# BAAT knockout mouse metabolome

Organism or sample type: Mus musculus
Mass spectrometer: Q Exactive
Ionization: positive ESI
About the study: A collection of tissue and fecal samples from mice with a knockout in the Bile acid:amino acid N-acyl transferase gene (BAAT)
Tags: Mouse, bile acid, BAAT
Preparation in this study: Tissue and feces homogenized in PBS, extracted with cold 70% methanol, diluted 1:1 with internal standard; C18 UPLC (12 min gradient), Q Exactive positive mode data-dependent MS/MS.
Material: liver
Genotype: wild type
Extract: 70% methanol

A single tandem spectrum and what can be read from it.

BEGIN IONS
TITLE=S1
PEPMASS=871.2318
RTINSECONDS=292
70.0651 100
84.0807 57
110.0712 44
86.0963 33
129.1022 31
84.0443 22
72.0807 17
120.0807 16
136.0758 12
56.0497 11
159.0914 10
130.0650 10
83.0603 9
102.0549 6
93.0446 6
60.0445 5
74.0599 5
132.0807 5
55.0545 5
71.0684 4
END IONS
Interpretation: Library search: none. No formula scored well. Small ions: 159.0914 C10H11N2+, 136.0758 C8H10NO+, 132.0807 C9H10N+, 130.0650 C9H8N+, 110.0712 C5H8N3+, 102.0549 C4H8NO2+, 93.0446 C5H5N2+, 86.0963 C5H12N+, 84.0807 C5H10N+, 84.0443 C4H6NO+, 83.0603 C4H7N2+, 74.0599 C3H8NO+, 72.0807 C4H10N+, 70.0651 C4H8N+, 60.0445 C2H6NO+, 56.0497 C3H6N+. Commonly read as 110.0712 (histidine immonium), 86.0963 (leucine or isoleucine immonium), 84.0807 (lysine or pipecolate immonium), though other structures fit.
